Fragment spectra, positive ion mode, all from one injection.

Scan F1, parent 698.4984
119.0863, 31 C9H11+
413.3246, 6 C24H45O5+
547.3989, 8 C33H55O6+
561.3741, 4
681.4703, 100 C42H65O7+ (NH3 lost)
698.4976, 35 precursor
Interpretation: Ion formula probably C42H68NO7+. Confidence 0.58. RT 6.2 min.
Ranked candidates for C42H64O7 [M+NH4]+: 14% CCCCCCCCCCCCCCCCCC(=O)OCC(O)C1OC(c2ccc(C)c(C)c2)OC2COC(c3ccc(C)c(C)c3)OC21 | 86% none of these

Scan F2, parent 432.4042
57.0722, 3
71.0879, 2
85.1015, 3
95.0854, 3
123.1173, 2
195.0353, 4
196.0416, 3
237.0789, 4
238.0861, 7
305.3213, 3
323.3300, 16 C22H43O+
341.3414, 7 C22H45O2+ (C3H9NO2 lost)
397.3678, 100 C25H49O3+ (H2O + NH3 lost)
415.2511, 3
415.3795, 53 C25H51O4+ (NH3 lost)
Interpretation: A weak lead: MG 22:0, C25H50O4, [M+NH4]+. Confidence 0.66. RT 5.6 min.

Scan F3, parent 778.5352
146.9819, 2 C2H5NaO4P+
184.0735, 1
465.2386, 1
573.4846, 4 C35H66NaO4+
595.4681, 15
719.4634, 18 C39H69NaO8P+ (C3H9N lost)
776.0399, 1
778.5345, 100 precursor
Interpretation: Ion formula probably C42H78NNaO8P+. Confidence 0.51. RT 5.8 min.

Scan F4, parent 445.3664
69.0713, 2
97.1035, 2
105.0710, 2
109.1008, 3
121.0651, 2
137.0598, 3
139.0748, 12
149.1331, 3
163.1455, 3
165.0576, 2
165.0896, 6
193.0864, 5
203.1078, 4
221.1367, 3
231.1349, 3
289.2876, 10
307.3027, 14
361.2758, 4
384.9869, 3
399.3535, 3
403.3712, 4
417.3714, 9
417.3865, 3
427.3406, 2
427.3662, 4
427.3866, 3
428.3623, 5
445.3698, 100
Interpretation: Ion formula C29H49O3+; adduct and structure open. A better scan would help confirm this. RT 5.7 min.

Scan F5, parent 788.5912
184.0721, 16 C7H10N3O3+
730.5350, 100 C40H77NO8P+ (C2H6N2 lost)
788.5867, 38 precursor
Interpretation: Ion formula probably C42H83N3O8P+. Confidence 0.58. RT 5.7 min.
Ranked candidates for C42H82N3O8P [M+H]+: 14% CCCCCCCCCCCCCCCC(=O)OCC(COP(=O)([O-])OCC[N+](C)(C)C)OC(=O)CCCCCCCCCCCCC1(CCCC)N=N1 | 5% CCCCCCCCCCCCCCCCCC(=O)OCC(COP(=O)([O-])OCC[N+](C)(C)C)OC(=O)CCCCCCCCCCC1(CCCC)N=N1 | 3% CCCCCCCCCCCCCCCCCC(=O)OCC(COP(=O)([O-])OCC[N+](C)(C)C)OC(=O)CCCCC1(CCCCCCCCCC)N=N1 | 78% none of these

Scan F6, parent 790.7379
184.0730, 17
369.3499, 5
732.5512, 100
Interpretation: Ion formula probably C54H96NO2+. Much of the strong signal is not assigned to this ion. RT 6.1 min.

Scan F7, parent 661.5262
264.2672, 7
280.2659, 4
502.4976, 33 C34H64NO+
520.5043, 100
600.4728, 5 C34H67NO5P+ (C2H7NO lost)
643.4928, 3
643.5204, 11 C36H72N2O5P+ (H2O lost)
661.5258, 70 precursor
Interpretation: Likely the lipid PE-Cer 34:1;O2 (C36H73N2O6P, [M+H]+). Confidence 0.73. RT 6.0 min.

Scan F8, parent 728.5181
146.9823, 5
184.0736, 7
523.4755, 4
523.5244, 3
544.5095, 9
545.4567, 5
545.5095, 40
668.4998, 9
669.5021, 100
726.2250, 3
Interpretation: Ion formula probably C38H76NNaO8P+. A better scan would help confirm this. RT 6.1 min.

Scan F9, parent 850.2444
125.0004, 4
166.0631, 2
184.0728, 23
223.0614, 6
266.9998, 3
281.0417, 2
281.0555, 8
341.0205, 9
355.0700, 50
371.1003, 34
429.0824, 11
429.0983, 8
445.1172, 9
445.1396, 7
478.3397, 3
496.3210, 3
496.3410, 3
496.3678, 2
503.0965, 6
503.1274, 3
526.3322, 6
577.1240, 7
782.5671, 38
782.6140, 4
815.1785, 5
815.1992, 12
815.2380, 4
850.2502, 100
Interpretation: Reads as siloxane background ion. A better scan would help confirm this. Confidence 0.91. RT 6.3 min.

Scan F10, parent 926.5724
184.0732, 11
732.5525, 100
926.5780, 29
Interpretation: Ion formula probably C47H86NNaO13P+. This ion alone may not settle the call. Confidence 0.75. RT 6.2 min.

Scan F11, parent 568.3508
327.0779, 9 C18H16O4P+
383.1403, 16 C22H24O4P+
439.2028, 54 C26H32O4P+
495.2657, 41 C30H40O4P+ (C4H11N lost)
551.3257, 100
568.3538, 10 precursor
Interpretation: Likely formula C34H47O4P ([M+NH4]+, ion C34H51NO4P+). Confidence 0.90. RT 5.8 min.
Ranked candidates for C34H47O4P [M+NH4]+: 22% bis(2,4-ditert-butylphenyl) phenyl phosphate, CC(C)(C)c1ccc(OP(=O)(Oc2ccccc2)Oc2ccc(C(C)(C)C)cc2C(C)(C)C)c(C(C)(C)C)c1 | 12% CC(C)(C)c1ccc(OP(=O)(Oc2ccc(C(C)(C)C)cc2)Oc2ccc(C(C)(C)C)cc2C(C)(C)C)cc1 (in silico) | 66% none of these

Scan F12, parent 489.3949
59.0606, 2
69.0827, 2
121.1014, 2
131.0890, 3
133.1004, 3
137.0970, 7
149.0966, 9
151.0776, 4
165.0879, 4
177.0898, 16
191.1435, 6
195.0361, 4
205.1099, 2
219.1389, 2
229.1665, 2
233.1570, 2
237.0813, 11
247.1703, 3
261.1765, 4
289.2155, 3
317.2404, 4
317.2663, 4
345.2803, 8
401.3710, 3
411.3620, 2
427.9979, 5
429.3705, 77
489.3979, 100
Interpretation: Ion formula probably C31H53O4+. A better scan would help confirm this. RT 5.8 min.

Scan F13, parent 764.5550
184.0729, 15 C5H15NO4P+
579.5322, 100 C37H71O4+
623.5019, 85
Interpretation: Ion formula probably C44H79NO7P+. A better scan would help confirm this. Confidence 0.65. RT 6.2 min.

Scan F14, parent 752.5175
146.9810, 2 C2H5NaO4P+
184.0715, 1
465.2403, 1
547.4687, 3 C33H64NaO4+
569.4521, 14
693.4431, 16
752.5201, 100 precursor
Interpretation: Ion formula C40H76NNaO8P+; adduct and structure open. Likely class: Glycerophospholipids. Confidence 0.99. RT 5.7 min.

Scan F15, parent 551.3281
195.0370, 2
251.0527, 3
327.0767, 33 C18H16O4P+
383.1464, 39
439.2056, 100 C26H32O4P+
469.3360, 4
495.2646, 50 C30H40O4P+ (C4H8 lost)
551.3304, 83 precursor
Interpretation: [M+H]+ of C34H47O4P; best candidate, uncertain: bis(2,4-ditert-butylphenyl) phenyl phosphate, CC(C)(C)c1ccc(OP(=O)(Oc2ccccc2)Oc2ccc(C(C)(C)C)cc2C(C)(C)C)c(C(C)(C)C)c1. Likely class: Organic phosphoric acids and derivatives. Confidence 0.55. RT 5.8 min.
Ranked candidates for C34H47O4P [M+H]+: 55% bis(2,4-ditert-butylphenyl) phenyl phosphate, CC(C)(C)c1ccc(OP(=O)(Oc2ccccc2)Oc2ccc(C(C)(C)C)cc2C(C)(C)C)c(C(C)(C)C)c1 | 45% none of these

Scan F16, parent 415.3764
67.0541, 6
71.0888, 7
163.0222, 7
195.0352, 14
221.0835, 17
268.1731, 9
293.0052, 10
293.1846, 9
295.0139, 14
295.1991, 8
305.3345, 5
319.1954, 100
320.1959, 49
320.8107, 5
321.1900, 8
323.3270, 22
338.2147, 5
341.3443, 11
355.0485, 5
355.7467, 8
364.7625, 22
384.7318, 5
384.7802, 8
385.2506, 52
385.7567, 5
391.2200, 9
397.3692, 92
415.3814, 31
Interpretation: Ion formula C25H51O4+; adduct and structure open. A better scan would help confirm this. RT 5.6 min.

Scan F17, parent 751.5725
568.5045, 22
692.4966, 30 C38H72NNaO6P+ (C3H9N lost)
751.5698, 100 precursor
Interpretation: Likely formula C41H81N2O6P ([M+Na]+, ion C41H81N2NaO6P+). Likely class: Sphingolipids. Confidence 0.96. RT 6.1 min.

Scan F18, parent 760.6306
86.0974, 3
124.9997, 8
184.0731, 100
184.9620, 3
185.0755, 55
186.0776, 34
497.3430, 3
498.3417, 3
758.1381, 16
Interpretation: Ion formula probably C42H87N3O6P+. This ion alone may not settle the call. RT 6.3 min.

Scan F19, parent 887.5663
341.3046, 9 C21H41O3+
622.4848, 4
627.5353, 100 C41H71O4+
746.4788, 4
782.5692, 5
805.5537, 35
887.5562, 65 precursor
Interpretation: A weak lead: PI 38:4, C47H83O13P, [M+H]+. Confidence 0.58. RT 6.0 min.

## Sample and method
Organism: Homo sapiens
Clinical group: bipolar disorder (type I)
Material: fasted plasma
Method: positive mode QTOF
Study: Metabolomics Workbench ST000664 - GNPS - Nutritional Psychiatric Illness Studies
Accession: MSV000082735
